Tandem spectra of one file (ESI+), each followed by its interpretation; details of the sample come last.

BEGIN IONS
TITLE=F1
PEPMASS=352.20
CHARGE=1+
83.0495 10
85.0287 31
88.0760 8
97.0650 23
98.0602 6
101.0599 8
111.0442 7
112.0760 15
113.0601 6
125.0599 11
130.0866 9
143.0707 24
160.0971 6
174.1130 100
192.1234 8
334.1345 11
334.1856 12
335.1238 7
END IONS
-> Fragments with one fitting formula: 174.1130 C8H16NO3+, 160.0971 C7H14NO3+, 143.0707 C7H11O3+, 130.0866 C6H12NO2+, 125.0599 C7H9O2+, 113.0601 C6H9O2+, 112.0760 C6H10NO+, 111.0442 C6H7O2+, 101.0599 C5H9O2+, 98.0602 C5H8NO+, 97.0650 C6H9O+, 88.0760 C4H10NO+, 85.0287 C4H5O2+, 83.0495 C5H7O+. Formula: undetermined. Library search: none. RT = 2.3 min

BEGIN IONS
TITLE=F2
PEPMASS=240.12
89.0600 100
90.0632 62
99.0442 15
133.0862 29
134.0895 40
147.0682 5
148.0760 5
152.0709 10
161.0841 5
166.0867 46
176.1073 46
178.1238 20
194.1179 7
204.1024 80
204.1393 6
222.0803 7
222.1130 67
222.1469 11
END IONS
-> Fragments with one fitting formula: 133.0862 C6H13O3+, 99.0442 C5H7O2+, 89.0600 C4H9O2+. Possible markers: 133.0862 (polyethylene glycol unit), 89.0600 (polyethylene glycol unit). Formula: undetermined. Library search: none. RT = 2.4 min

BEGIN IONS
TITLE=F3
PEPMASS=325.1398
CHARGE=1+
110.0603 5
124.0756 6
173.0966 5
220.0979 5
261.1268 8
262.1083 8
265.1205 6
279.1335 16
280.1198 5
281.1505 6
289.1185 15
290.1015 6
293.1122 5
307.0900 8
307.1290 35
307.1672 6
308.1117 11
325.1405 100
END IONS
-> Fragments with one fitting formula: 110.0603 C6H8NO+. Formula: undetermined. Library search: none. RT = 2.4 min

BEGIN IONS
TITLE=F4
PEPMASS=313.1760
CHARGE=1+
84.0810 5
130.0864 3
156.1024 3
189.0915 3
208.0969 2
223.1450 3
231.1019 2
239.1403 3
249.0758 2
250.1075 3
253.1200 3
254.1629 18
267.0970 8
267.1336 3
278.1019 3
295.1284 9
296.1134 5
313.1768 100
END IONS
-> Fragments with one fitting formula: 156.1024 C8H14NO2+, 130.0864 C6H12NO2+, 84.0810 C5H10N+. Possible markers: 84.0810 (lysine or pipecolate immonium). Formula: undetermined. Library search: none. RT = 2.4 min

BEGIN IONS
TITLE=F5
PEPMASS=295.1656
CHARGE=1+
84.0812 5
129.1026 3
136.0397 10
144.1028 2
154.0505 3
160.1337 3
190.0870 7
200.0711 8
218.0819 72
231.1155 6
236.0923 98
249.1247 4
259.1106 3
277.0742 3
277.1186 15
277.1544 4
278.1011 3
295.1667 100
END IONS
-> Formula: undetermined. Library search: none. RT = 2.4 min

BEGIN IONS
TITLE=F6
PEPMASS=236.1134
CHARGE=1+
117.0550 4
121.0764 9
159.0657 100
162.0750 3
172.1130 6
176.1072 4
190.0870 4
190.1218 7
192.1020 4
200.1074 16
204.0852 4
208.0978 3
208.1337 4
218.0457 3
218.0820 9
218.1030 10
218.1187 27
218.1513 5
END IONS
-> Fragments with one fitting formula: 159.0657 C7H11O4+, 121.0764 C7H9N2+. Formula: undetermined. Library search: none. RT = 2.4 min

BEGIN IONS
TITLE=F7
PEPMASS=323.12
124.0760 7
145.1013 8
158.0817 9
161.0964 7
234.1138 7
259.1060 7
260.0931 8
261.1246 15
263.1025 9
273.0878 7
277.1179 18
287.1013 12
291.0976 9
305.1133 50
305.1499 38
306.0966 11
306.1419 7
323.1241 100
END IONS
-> Fragments with one fitting formula: 158.0817 C7H12NO3+, 145.1013 C11H13+, 124.0760 C7H10NO+. Formula: undetermined. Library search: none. RT = 2.4 min

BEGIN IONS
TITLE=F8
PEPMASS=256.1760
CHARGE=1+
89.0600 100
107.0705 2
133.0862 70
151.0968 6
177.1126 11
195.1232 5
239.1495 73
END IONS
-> Fragments with one fitting formula: 151.0968 C6H15O4+. Formula: undetermined. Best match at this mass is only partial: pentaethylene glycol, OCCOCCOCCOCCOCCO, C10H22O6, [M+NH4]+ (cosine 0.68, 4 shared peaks). RT = 2.4 min

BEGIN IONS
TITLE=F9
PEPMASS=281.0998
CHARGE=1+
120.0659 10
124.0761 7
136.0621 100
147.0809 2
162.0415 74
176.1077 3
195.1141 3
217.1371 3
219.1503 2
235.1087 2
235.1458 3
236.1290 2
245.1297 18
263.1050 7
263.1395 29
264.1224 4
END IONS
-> Fragments with one fitting formula: 162.0415 C6H4N5O+, 136.0621 C5H6N5+, 124.0761 C7H10NO+, 120.0659 C4H10NO3+. Possible markers: 136.0621 (protonated adenine). Formula: undetermined. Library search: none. RT = 2.4 min

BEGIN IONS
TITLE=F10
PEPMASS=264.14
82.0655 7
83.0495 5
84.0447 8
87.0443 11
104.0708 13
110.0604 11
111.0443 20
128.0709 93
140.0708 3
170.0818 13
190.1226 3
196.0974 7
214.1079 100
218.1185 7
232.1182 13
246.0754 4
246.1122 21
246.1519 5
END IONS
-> Fragments with one fitting formula: 110.0604 C6H8NO+, 84.0447 C4H6NO+, 82.0655 C5H8N+. Formula: undetermined. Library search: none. RT = 2.5 min

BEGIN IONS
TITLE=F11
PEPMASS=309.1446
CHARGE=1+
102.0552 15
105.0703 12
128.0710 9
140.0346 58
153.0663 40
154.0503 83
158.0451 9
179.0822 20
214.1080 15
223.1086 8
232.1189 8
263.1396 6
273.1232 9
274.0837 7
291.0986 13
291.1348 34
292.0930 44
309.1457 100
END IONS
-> Fragments with one fitting formula: 158.0451 C6H8NO4+, 154.0503 C7H8NO3+, 153.0663 C7H9N2O2+, 140.0346 C6H6NO3+, 128.0710 C6H10NO2+, 105.0703 C8H9+, 102.0552 C4H8NO2+. Formula: undetermined. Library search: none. RT = 2.5 min

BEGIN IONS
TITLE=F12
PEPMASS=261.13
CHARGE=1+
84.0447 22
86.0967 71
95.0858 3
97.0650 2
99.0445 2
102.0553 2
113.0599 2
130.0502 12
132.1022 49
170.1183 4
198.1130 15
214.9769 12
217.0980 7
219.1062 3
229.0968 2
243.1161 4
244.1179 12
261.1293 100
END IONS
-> Formula: undetermined. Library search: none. RT = 2.5 min

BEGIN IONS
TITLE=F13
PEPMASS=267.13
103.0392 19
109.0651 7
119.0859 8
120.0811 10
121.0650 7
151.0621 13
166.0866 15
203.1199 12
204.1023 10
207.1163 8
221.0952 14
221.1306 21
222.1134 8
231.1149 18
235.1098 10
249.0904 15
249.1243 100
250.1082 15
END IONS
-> Probably not a sample metabolite as such: calcium adduct ion, CaC10H27O3S+. Confidence 0.51. RT = 2.5 min

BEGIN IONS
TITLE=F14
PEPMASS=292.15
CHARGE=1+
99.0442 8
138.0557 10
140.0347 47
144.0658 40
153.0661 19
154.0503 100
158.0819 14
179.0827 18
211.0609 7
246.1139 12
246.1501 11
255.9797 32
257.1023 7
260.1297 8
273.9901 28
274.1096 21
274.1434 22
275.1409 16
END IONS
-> Fragments with one fitting formula: 158.0819 C7H12NO3+, 144.0658 C6H10NO3+, 99.0442 C5H7O2+. Formula: undetermined. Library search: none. RT = 2.5 min

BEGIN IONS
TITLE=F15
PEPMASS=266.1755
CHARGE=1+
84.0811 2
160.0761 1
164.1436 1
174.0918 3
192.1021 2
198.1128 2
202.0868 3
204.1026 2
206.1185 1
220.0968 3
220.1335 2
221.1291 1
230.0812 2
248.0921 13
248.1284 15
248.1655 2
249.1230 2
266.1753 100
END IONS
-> Fragments with one fitting formula: 164.1436 C11H18N+, 84.0811 C5H10N+. Formula: undetermined. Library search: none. RT = 2.5 min

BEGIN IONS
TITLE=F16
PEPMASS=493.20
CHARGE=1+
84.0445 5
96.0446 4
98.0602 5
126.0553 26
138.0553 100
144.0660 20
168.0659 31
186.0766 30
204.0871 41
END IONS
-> Fragments with one fitting formula: 168.0659 C8H10NO3+, 144.0660 C6H10NO3+, 138.0553 C7H8NO2+, 126.0553 C6H8NO2+. Formula: undetermined. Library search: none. RT = 2.5 min

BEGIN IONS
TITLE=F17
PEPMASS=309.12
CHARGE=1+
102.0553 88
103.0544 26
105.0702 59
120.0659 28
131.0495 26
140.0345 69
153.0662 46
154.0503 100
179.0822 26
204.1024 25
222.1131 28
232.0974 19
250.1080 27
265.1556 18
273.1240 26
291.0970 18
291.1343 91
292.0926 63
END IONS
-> Fragments with one fitting formula: 154.0503 C7H8NO3+, 153.0662 C7H9N2O2+, 140.0345 C6H6NO3+, 120.0659 C4H10NO3+, 105.0702 C8H9+, 103.0544 C8H7+, 102.0553 C4H8NO2+. Formula: undetermined. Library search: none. RT = 2.6 min

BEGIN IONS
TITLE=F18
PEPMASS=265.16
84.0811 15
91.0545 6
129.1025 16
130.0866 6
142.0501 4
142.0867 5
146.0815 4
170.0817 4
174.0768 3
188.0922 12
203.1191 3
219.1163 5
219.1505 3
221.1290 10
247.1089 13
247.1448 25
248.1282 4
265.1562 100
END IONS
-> Fragments with one fitting formula: 146.0815 C6H12NO3+, 130.0866 C6H12NO2+, 129.1025 C6H13N2O+, 91.0545 C7H7+, 84.0811 C5H10N+. Possible markers: 91.0545 (benzyl or tropylium), 84.0811 (lysine or pipecolate immonium). Formula: undetermined. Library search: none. RT = 2.6 min

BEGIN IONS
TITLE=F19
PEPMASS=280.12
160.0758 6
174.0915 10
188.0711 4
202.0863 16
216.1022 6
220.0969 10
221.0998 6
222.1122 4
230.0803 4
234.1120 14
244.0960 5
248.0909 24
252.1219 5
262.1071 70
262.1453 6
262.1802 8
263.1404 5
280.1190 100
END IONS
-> Probably not a sample metabolite as such: calcium adduct ion, CaC11H23NO3Na+. Confidence 0.51. RT = 2.6 min

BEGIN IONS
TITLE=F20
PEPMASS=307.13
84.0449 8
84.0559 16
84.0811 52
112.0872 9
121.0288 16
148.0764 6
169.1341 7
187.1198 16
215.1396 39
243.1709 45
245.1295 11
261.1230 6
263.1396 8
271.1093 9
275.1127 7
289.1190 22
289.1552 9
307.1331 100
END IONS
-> Fragments with one fitting formula: 169.1341 C9H17N2O+, 112.0872 C5H10N3+, 84.0811 C5H10N+, 84.0559 C3H6N3+, 84.0449 C4H6NO+. Possible markers: 84.0811 (lysine or pipecolate immonium), 84.0449 (glutamate or glutamine fragment). Formula: undetermined. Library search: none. RT = 2.6 min

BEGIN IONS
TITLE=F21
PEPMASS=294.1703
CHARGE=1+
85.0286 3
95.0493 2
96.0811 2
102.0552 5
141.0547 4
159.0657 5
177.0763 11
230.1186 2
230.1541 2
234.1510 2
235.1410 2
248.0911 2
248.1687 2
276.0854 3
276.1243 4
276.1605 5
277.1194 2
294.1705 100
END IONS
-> Fragments with one fitting formula: 159.0657 C7H11O4+, 141.0547 C7H9O3+, 102.0552 C4H8NO2+, 96.0811 C6H10N+, 95.0493 C6H7O+, 85.0286 C4H5O2+. Formula: undetermined. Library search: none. RT = 2.6 min

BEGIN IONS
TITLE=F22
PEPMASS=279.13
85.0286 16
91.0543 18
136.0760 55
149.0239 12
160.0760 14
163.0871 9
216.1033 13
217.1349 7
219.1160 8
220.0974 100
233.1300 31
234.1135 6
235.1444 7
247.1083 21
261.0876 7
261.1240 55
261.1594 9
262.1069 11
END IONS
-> Fragments with one fitting formula: 136.0760 C8H10NO+, 91.0543 C7H7+, 85.0286 C4H5O2+. Possible markers: 136.0760 (tyrosine immonium), 91.0543 (benzyl or tropylium). Formula: undetermined. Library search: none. RT = 2.6 min

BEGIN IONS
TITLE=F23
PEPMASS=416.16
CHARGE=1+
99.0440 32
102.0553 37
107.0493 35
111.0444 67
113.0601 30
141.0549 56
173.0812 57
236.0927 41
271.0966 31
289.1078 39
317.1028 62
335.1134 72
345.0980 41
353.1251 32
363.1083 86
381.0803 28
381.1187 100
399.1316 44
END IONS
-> Fragments with one fitting formula: 173.0812 C8H13O4+, 141.0549 C7H9O3+, 113.0601 C6H9O2+, 111.0444 C6H7O2+, 107.0493 C7H7O+, 102.0553 C4H8NO2+, 99.0440 C5H7O2+. Formula: undetermined. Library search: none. RT = 2.6 min

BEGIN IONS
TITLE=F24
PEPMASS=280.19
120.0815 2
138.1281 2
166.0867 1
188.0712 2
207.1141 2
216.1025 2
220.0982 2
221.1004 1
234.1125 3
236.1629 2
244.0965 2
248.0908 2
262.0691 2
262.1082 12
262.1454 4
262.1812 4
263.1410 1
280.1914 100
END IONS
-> Fragments with one fitting formula: 138.1281 C9H16N+, 120.0815 C8H10N+. Formula: undetermined. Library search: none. RT = 2.7 min

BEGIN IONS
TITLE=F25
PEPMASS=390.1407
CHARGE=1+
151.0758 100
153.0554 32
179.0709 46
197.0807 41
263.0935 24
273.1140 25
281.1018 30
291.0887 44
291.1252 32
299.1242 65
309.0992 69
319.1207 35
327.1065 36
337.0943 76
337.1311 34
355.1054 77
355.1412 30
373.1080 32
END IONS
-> Fragments with one fitting formula: 153.0554 C8H9O3+, 151.0758 C9H11O2+. Formula: undetermined. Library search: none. RT = 2.7 min

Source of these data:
Source given for the study: environmental samples
MS platform: Q Exactive
Preparation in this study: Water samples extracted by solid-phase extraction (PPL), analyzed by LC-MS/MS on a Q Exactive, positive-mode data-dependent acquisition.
Setting: coral reef, Moorea
Material: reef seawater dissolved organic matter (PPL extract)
Extract: solid-phase extraction (PPL)
Title: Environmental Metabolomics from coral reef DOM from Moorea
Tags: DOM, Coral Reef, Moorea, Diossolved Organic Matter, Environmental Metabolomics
